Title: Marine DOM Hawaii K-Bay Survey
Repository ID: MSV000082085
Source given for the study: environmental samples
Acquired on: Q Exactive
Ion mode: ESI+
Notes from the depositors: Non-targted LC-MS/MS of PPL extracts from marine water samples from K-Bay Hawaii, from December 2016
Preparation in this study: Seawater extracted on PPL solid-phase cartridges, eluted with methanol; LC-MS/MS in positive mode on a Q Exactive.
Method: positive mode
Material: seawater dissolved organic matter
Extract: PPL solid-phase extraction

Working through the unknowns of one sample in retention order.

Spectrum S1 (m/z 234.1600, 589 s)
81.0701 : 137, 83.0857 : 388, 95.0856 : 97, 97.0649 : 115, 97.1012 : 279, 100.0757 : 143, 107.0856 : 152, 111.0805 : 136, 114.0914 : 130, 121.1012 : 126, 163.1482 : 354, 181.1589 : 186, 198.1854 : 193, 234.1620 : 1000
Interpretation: Small ions: 163.1482 C12H19+, 121.1012 C9H13+, 107.0856 C8H11+, 97.1012 C7H13+, 95.0856 C7H11+, 83.0857 C6H11+, 81.0701 C6H9+. Tentative formulas, best first: C13H20N3O+ 0.18. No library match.

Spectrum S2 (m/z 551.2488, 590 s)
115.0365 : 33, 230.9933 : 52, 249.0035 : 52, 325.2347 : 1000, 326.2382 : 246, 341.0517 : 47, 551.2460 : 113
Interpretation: Likely the lipid SQMG 14:0 (C23H44O11S, [M+Na]+). Confidence 0.78.
Peak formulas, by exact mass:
m/z 325.2347 C17H34NaO4+
m/z 551.2460 C23H44NaO11S+ precursor

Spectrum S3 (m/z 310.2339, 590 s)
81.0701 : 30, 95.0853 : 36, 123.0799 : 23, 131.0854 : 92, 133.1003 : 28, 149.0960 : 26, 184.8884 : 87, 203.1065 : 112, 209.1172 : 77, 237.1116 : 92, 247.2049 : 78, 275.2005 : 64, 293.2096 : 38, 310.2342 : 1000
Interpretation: Ion formula probably C16H33NNaO3+. Another ion of the same compound would help confirm this.

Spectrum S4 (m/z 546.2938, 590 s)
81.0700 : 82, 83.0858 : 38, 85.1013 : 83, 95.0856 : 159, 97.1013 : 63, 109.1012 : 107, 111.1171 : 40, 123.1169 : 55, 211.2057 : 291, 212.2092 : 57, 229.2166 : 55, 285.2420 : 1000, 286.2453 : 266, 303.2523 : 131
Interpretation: A weak lead: SQMG 14:0, C23H44O11S, [M+NH4]+. Confidence 0.66.
Peak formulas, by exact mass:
m/z 81.0700 C6H9+
m/z 85.1013 C6H13+
m/z 95.0856 C7H11+
m/z 97.1013 C7H13+
m/z 109.1012 C8H13+
m/z 123.1169 C9H15+
m/z 211.2057 C14H27O+
m/z 229.2166 C14H29O2+
m/z 285.2420 C17H33O3+
m/z 303.2523 C17H35O4+

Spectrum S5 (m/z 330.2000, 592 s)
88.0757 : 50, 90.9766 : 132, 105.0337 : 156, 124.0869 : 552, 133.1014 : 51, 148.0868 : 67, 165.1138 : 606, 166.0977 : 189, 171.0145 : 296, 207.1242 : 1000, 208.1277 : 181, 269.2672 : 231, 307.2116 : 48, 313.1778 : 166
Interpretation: Small ions: 133.1014 C10H13+, 88.0757 C4H10NO+. Formula: undetermined. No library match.

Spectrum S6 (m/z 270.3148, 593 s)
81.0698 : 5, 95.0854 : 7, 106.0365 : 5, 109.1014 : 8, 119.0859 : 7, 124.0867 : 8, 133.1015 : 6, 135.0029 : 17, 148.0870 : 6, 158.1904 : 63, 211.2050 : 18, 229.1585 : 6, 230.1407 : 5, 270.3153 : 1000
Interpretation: Composition C18H40N+; not identified further.

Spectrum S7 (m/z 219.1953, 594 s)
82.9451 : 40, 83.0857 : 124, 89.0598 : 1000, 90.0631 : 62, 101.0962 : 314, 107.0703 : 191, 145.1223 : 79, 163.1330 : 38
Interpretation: [M+H]+ of C12H26O3, probably 1-[2-(2-butoxyethoxy)ethoxy]butane, CCCCOCCOCCOCCCC. Confidence 0.71.
Candidates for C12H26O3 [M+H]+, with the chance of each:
1-[2-(2-butoxyethoxy)ethoxy]butane, CCCCOCCOCCOCCCC 0.71
none of these 0.29
Peak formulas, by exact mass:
m/z 83.0857 C6H11+
m/z 101.0962 C6H13O+ (*CCOCCCC)
m/z 107.0703 C4H11O3+
m/z 145.1223 C8H17O2+ (*CCOCCOCCCC)

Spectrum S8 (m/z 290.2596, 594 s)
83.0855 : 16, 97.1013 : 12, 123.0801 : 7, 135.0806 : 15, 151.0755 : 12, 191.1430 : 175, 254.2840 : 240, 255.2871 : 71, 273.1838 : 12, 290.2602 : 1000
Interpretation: Likely formula C17H36ClN ([M+H]+, ion C17H37ClN+). A better scan would help confirm this. Confidence 0.73.
Peak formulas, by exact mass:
m/z 83.0855 C6H11+
m/z 97.1013 C7H13+
m/z 254.2840 C17H36N+
m/z 290.2602 C17H37ClN+ precursor

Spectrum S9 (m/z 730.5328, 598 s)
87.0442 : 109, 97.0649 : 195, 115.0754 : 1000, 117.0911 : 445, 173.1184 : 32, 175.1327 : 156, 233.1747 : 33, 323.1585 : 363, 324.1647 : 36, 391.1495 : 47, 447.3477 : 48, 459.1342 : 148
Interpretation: Ion formula probably C36H76NO13+. Confidence 0.78.
Peak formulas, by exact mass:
m/z 87.0442 C4H7O2+
m/z 97.0649 C6H9O+
m/z 115.0754 C6H11O2+
m/z 117.0911 C6H13O2+
m/z 175.1327 C9H19O3+

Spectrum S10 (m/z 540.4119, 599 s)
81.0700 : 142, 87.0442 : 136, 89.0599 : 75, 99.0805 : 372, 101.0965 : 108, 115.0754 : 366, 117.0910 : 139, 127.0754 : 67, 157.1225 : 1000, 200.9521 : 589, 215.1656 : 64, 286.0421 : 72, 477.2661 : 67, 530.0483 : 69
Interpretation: Ion formula probably C27H58NO9+. Confidence 0.51.
Peak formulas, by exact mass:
m/z 81.0700 C6H9+
m/z 87.0442 C4H7O2+
m/z 89.0599 C4H9O2+
m/z 99.0805 C6H11O+
m/z 101.0965 C6H13O+
m/z 115.0754 C6H11O2+
m/z 117.0910 C6H13O2+
m/z 127.0754 C7H11O2+
m/z 157.1225 C9H17O2+
m/z 215.1656 C12H23O3+

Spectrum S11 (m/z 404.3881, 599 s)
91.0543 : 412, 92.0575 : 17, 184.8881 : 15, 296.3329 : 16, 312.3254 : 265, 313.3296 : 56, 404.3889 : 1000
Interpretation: Likely formula C27H50NO ([M]+, ion C27H50NO+). Confidence 0.71.
Candidates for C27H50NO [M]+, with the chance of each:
CCCCCCCCCCCCCCCCC(O)C[N+](C)(C)Cc1ccccc1 (in silico) 0.09
C[N+](C)(CCCCCCCCCCCCCCCCCCO)Cc1ccccc1 (in silico) 0.03
none of these 0.88
Peak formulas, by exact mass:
m/z 91.0543 C7H7+
m/z 312.3254 C20H42NO+
m/z 404.3889 C27H50NO+ precursor

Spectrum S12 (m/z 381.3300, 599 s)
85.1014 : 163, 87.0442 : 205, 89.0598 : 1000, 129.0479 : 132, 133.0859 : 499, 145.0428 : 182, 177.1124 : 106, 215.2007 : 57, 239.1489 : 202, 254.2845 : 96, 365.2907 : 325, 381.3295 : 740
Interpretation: Small ions: 89.0598 C4H9O2+, 87.0442 C4H7O2+, 85.1014 C6H13+. Often a marker: 89.0598 (polyethylene glycol unit); isomers are possible. Formula: undetermined. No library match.

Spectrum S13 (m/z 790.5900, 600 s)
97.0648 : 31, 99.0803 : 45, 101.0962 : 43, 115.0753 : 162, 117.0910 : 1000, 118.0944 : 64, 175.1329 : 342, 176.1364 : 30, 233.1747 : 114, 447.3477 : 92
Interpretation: [M+NH4]+ of C39H80O14, probably CC(O)COC(C)COC(C)COC(C)COC(C)COC(C)COC(C)COC(C)COC(C)COC(C)COC(C)COC(C)COC(C)CO. Confidence 0.76.
Candidates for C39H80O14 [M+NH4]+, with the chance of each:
CC(O)COC(C)COC(C)COC(C)COC(C)COC(C)COC(C)COC(C)COC(C)COC(C)COC(C)COC(C)COC(C)CO 0.76
none of these 0.24
Peak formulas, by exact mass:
m/z 99.0803 C6H11O+
m/z 101.0962 C6H13O+
m/z 115.0753 C6H11O2+
m/z 117.0910 C6H13O2+
m/z 175.1329 C9H19O3+
m/z 233.1747 C12H25O4+

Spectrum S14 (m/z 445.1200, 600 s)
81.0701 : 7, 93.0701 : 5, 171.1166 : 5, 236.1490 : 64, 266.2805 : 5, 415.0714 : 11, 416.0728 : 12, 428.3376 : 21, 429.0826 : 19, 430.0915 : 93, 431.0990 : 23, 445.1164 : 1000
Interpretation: Small ions: 171.1166 C13H15+, 93.0701 C7H9+, 81.0701 C6H9+. Formula: undetermined. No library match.

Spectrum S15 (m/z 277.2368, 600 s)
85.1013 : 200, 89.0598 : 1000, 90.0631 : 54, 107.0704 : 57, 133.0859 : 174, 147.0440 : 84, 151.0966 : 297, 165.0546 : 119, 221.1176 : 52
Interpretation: [M+H]+ of C15H32O4; best candidate, uncertain: 2-[2-(2-nonoxyethoxy)ethoxy]ethanol, CCCCCCCCCOCCOCCOCCO. Class: Organooxygen compounds. Confidence 0.61.
Candidates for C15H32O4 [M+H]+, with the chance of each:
2-[2-(2-nonoxyethoxy)ethoxy]ethanol, CCCCCCCCCOCCOCCOCCO 0.61
none of these 0.39
Peak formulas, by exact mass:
m/z 85.1013 C6H13+
m/z 107.0704 C4H11O3+
m/z 151.0966 C6H15O4+
